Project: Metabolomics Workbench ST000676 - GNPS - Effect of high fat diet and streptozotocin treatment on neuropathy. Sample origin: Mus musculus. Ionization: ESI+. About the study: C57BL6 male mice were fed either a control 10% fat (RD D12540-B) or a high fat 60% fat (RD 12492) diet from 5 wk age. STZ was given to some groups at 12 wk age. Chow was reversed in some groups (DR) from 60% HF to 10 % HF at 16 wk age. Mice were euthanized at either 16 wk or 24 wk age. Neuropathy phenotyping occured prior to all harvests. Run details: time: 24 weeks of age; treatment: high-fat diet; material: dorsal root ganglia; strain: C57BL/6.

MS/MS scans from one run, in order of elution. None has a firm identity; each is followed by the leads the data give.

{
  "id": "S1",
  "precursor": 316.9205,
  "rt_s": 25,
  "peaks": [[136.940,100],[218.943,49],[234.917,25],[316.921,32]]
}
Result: Reads as salt cluster ion (C4H9O8PNaK2+). Confidence 0.97.

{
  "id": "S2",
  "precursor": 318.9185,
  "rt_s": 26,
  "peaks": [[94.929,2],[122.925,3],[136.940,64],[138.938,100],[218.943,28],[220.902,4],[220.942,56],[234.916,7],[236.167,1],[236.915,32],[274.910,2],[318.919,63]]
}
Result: Reads as inorganic or metal-containing ion. Confidence 0.80.

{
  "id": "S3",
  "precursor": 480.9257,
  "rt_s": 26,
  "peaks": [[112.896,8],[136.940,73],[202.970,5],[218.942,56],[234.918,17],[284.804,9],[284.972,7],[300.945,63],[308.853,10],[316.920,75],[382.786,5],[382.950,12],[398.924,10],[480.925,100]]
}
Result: Reads as inorganic or metal-containing ion. Confidence 0.80.

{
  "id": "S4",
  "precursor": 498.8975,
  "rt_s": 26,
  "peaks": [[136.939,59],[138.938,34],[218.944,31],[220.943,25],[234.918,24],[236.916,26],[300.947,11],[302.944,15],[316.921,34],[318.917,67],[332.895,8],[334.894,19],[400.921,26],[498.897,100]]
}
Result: Reads as inorganic or metal-containing ion. Confidence 0.80.

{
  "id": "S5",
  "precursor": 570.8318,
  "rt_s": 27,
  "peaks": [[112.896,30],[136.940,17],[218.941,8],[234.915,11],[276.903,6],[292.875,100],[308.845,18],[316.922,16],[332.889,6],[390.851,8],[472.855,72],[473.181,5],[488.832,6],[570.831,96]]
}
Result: Reads as inorganic or metal-containing ion. Confidence 0.80.

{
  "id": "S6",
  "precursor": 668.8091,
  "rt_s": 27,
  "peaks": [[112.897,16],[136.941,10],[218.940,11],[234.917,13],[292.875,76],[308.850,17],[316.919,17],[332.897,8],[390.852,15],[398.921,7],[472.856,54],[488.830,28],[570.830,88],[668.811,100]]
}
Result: Reads as inorganic or metal-containing ion. Confidence 0.80.

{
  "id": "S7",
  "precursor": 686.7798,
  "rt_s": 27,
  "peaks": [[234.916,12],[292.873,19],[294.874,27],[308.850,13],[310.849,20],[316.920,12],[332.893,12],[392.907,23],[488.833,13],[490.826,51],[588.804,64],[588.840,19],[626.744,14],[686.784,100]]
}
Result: Reads as inorganic or metal-containing ion. Confidence 0.80.

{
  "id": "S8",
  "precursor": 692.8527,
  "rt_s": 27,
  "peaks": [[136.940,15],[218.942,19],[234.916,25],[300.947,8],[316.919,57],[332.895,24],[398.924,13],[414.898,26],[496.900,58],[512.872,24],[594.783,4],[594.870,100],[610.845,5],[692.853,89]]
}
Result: Reads as inorganic or metal-containing ion. Confidence 0.80.

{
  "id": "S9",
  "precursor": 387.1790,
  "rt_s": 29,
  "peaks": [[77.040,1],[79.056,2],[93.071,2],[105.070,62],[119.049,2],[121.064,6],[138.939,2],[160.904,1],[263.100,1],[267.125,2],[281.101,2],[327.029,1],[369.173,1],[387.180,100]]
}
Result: Likely formula C22H26O6 ([M+H]+, ion C22H27O6+). Confidence 0.88.
Chance of each structure for C22H26O6 [M+H]+: 51% Cc1ccc(C2OC3COC(c4ccc(C)cc4)OC3C(C(O)CO)O2)cc1; 5% Cc1ccc(C2OCC(C3OC(c4ccc(C)cc4)OC3C(O)CO)O2)cc1; 4% Cc1ccc(C2OCC(C(O)C(O)C3COC(c4ccc(C)cc4)O3)O2)cc1; 40% something else
Peaks: 105.070 = C8H9+; 121.064 = C8H9O+; 387.180 = precursor

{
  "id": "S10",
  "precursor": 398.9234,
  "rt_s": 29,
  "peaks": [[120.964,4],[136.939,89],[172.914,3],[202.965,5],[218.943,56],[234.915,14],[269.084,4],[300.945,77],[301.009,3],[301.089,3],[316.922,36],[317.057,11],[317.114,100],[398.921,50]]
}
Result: Reads as inorganic or metal-containing ion. Confidence 0.80.

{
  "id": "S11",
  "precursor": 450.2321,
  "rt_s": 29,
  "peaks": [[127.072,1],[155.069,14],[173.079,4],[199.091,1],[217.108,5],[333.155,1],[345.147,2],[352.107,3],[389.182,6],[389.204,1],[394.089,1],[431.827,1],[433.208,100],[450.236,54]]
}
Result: [M+NH4]+ of C20H32O10, probably 1,4,7,14,17,20-hexaoxacyclohexacosane-8,13,21,26-tetrone, O=C1CCCCC(=O)OCCOCCOC(=O)CCCCC(=O)OCCOCCO1. Class: Carboxylic acids and derivatives. Confidence 0.74.
Chance of each structure for C20H32O10 [M+NH4]+: 74% 1,4,7,14,17,20-hexaoxacyclohexacosane-8,13,21,26-tetrone, O=C1CCCCC(=O)OCCOCCOC(=O)CCCCC(=O)OCCOCCO1; 26% something else
Peaks: 155.069 = C8H11O3+; 217.108 = C10H17O5+; 389.182 = C18H29O9+ (loss of C2H7NO); 433.208 = C20H33O10+ (loss of NH3); 450.236 = precursor

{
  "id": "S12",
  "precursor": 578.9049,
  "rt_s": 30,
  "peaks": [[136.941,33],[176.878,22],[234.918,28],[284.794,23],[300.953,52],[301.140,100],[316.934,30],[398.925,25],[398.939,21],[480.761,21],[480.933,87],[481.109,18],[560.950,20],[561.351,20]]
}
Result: Reads as inorganic or metal-containing ion. A better scan would help confirm this. Confidence 0.77.

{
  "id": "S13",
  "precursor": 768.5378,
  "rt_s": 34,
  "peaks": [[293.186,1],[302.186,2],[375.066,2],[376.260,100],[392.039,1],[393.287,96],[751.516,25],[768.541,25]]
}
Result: [2M+NH4]+ of C21H33N3O3; best candidate, uncertain: CC(C)(C)C(=O)Nc1cc(NC(=O)C(C)(C)C)cc(NC(=O)C(C)(C)C)c1. Class: Benzene and substituted derivatives. Another ion of the same compound would help confirm this. Confidence 0.65.
Peaks: 376.260 = C21H34N3O3+; 751.516 = C42H67N6O6+ (loss of NH3); 768.541 = precursor

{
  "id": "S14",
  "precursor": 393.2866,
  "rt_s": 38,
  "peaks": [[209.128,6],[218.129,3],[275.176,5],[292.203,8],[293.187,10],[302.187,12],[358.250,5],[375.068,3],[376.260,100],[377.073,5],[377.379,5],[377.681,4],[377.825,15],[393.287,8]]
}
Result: [M+NH4]+ of C21H33N3O3; best candidate, uncertain: CC(C)(C)C(=O)Nc1cc(NC(=O)C(C)(C)C)cc(NC(=O)C(C)(C)C)c1. Confidence 0.63.
Chance of each structure for C21H33N3O3 [M+NH4]+: 63% CC(C)(C)C(=O)Nc1cc(NC(=O)C(C)(C)C)cc(NC(=O)C(C)(C)C)c1; 5% N-[3,5-bis(2-methylbutanoylamino)phenyl]-2-methylbutanamide, CCC(C)C(=O)Nc1cc(NC(=O)C(C)CC)cc(NC(=O)C(C)CC)c1; 32% something else
Peaks: 209.128 = C11H17N2O2+; 275.176 = C16H23N2O2+; 292.203 = C16H26N3O2+; 293.187 = C16H25N2O3+; 302.187 = C19H26O3+•; 358.250 = C21H32N3O2+ (loss of H2O + NH3); 376.260 = C21H34N3O3+ (loss of NH3); 393.287 = precursor

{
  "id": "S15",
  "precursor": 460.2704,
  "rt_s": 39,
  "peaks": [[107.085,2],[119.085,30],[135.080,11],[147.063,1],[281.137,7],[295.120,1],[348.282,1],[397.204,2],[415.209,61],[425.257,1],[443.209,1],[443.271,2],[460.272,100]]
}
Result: Ion formula probably C26H38NO6+. Confidence 0.59.
Peaks: 119.085 = C9H11+; 135.080 = C9H11O+; 281.137 = C15H21O5+; 415.209 = C24H31O6+ (loss of C2H7N); 460.272 = precursor

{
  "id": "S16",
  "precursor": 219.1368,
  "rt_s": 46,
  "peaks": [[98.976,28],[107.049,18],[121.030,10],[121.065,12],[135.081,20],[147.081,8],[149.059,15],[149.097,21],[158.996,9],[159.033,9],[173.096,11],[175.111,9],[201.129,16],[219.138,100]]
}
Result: Likely formula C14H18O2 ([M+H]+, ion C14H19O2+). Confidence 0.88.
Peaks: 107.049 = C7H7O+; 121.065 = C8H9O+ (loss of C6H10O); 135.081 = C9H11O+ (loss of C5H8O); 147.081 = C10H11O+ (loss of C4H8O); 149.059 = C9H9O2+ (loss of C5H10); 149.097 = C10H13O+ (loss of C4H6O); 173.096 = C12H13O+ (loss of C2H6O); 175.111 = C12H15O+ (loss of C2H4O); 219.138 = precursor

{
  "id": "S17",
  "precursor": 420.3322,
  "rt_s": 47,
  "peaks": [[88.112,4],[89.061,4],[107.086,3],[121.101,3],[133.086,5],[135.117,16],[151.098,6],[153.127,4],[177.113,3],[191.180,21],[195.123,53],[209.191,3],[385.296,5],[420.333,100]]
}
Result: Likely formula C22H42O6 ([M+NH4]+, ion C22H46NO6+). Confidence 0.82.
Peaks: 107.086 = C8H11+; 121.101 = C9H13+; 135.117 = C10H15+; 151.098 = C6H15O4+; 153.127 = C10H17O+; 191.180 = C14H23+; 195.123 = C8H19O5+; 209.191 = C14H25O+; 385.296 = C22H41O5+ (loss of H2O + NH3); 420.333 = precursor

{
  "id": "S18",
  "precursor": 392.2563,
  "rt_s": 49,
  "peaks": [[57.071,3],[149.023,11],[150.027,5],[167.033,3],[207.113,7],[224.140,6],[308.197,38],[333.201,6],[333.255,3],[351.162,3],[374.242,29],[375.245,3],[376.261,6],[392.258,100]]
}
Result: Formula candidates: C21H34N3O4+ (score 0.27, explains 60%). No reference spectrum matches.

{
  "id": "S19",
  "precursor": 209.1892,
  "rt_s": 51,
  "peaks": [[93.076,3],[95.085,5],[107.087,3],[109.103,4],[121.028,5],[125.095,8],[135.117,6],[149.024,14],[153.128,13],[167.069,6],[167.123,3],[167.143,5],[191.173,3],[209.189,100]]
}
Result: The ion is C14H25O+. A better scan would help confirm this.

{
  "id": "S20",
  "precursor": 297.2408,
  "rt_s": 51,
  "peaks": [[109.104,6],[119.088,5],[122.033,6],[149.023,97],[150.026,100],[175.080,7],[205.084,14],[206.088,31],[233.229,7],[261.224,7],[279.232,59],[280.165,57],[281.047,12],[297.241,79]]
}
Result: Ion formula probably C18H33O3+. The call may need more than this one scan.

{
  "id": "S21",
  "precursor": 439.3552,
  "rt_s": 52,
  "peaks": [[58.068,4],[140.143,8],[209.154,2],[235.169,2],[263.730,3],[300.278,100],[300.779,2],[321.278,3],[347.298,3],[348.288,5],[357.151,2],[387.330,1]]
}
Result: Small ions: 140.143 C9H18N+. Formula candidates: C25H47N2O4+ (score 0.12, explains 67%). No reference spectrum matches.

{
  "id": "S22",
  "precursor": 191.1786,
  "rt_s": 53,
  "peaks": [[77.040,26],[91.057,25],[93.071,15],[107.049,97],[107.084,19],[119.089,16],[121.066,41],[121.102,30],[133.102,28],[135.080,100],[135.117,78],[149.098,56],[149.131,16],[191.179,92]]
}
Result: The ion is C14H23+. A better scan would help confirm this.

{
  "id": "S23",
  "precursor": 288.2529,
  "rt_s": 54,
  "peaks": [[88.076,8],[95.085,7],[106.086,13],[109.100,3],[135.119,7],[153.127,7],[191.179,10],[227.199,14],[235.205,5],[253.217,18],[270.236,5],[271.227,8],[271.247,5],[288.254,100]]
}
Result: Tentatively Lauryl diethanolamide, CCCCCCCCCCCC(=O)N(CCO)CCO or a related isomer (C16H33NO3, [M+H]+). Class: Fatty Acyls. Confidence 0.62.
Chance of each structure for C16H33NO3 [M+H]+: 62% Lauryl diethanolamide, CCCCCCCCCCCC(=O)N(CCO)CCO; 38% something else
Peaks: 88.076 = C4H10NO+; 95.085 = C7H11+; 106.086 = C4H12NO2+; 109.100 = C8H13+; 153.127 = C10H17O+; 191.179 = C14H23+ (loss of C2H11NO3); 227.199 = C14H27O2+ (loss of C2H7NO); 235.205 = C16H27O+ (loss of 2 H2O + NH3); 253.217 = C16H29O2+ (loss of H2O + NH3); 271.227 = C16H31O3+ (loss of NH3); 288.254 = precursor

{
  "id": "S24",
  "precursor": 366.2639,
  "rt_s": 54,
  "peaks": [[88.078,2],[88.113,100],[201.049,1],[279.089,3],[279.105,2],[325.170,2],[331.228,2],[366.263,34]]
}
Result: Ion formula probably C21H36NO4+. Confidence 0.85.
Peaks: 88.113 = C5H14N+; 366.263 = precursor

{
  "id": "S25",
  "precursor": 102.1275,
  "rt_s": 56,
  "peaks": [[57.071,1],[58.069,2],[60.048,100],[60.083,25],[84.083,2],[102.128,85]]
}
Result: Ion formula probably C6H16N+.

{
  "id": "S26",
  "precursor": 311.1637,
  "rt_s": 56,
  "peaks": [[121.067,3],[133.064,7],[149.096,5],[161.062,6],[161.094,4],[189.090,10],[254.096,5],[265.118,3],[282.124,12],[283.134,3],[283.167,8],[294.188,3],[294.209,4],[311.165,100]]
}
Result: Ion formula probably C20H23O3+. A better scan would help confirm this.

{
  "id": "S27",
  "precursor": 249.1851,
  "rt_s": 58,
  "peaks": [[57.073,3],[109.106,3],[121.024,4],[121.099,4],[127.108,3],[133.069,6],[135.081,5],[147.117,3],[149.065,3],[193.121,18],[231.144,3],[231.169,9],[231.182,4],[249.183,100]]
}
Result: Likely formula C16H24O2 ([M+H]+, ion C16H25O2+).

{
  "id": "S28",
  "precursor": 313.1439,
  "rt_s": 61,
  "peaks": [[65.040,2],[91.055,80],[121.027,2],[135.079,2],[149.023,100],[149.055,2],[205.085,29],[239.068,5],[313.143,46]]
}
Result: [M+H]+ of C19H20O4; probably Benzyl butyl phthalate, CCCCOC(=O)c1ccccc1C(=O)OCc1ccccc1 or a near isomer. Confidence 0.72.
Chance of each structure for C19H20O4 [M+H]+: 72% Benzyl butyl phthalate, CCCCOC(=O)c1ccccc1C(=O)OCc1ccccc1; 28% something else
Peaks: 149.023 = C8H5O3+; 205.085 = C12H13O3+; 239.068 = C15H11O3+ (loss of C4H10O); 313.143 = precursor

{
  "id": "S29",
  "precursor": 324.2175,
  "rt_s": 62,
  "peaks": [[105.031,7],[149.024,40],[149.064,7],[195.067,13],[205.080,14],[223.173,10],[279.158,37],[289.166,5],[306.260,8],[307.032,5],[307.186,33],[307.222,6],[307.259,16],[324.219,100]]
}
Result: Ion formula probably C18H30NO4+. A better scan would help confirm this.
